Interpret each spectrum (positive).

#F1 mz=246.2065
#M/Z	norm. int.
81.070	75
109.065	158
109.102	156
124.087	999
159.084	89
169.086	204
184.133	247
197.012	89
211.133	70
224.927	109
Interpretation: Best ion formula, uncertain: C13H28NO3+. A better scan would help confirm this. Observed at 2.9 min.

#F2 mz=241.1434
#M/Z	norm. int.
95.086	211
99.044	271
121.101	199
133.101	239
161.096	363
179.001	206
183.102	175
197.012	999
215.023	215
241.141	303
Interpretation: The ion is C13H21O4+. A better scan would help confirm this. (p = 0.95). Observed at 2.9 min.
Peaks: 95.086 = C7H11+ (C6H10O4 lost); 99.044 = C5H7O2+ (C8H14O2 lost); 121.101 = C9H13+ (C4H8O4 lost); 133.101 = C10H13+ (C3H8O4 lost); 161.096 = C11H13O+ (C2H8O3 lost); 183.102 = C10H15O3+ (C3H6O lost)

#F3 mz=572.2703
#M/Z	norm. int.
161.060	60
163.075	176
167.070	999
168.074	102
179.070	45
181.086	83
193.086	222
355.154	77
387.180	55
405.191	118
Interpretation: [M+NH4]+ of C27H38O12; a weak lead is Ssioriside, COc1cc(CC(CO)C(COC2OCC(O)C(O)C2O)Cc2cc(OC)c(O)c(OC)c2)cc(OC)c1O or something close to it. (p = 0.69). Observed at 2.9 min.
Chance of each structure for C27H38O12 [M+NH4]+: Ssioriside, COc1cc(CC(CO)C(COC2OCC(O)C(O)C2O)Cc2cc(OC)c(O)c(OC)c2)cc(OC)c1O, p=0.69; none of these, p=0.31
Peaks: 161.060 = C10H9O2+; 163.075 = C10H11O2+; 167.070 = C9H11O3+; 179.070 = C10H11O3+; 181.086 = C10H13O3+; 193.086 = C11H13O3+

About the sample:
Sample origin: Homo sapiens
Instrument: Q Exactive
Study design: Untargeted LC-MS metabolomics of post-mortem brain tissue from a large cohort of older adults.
Material: brain tissue
Study: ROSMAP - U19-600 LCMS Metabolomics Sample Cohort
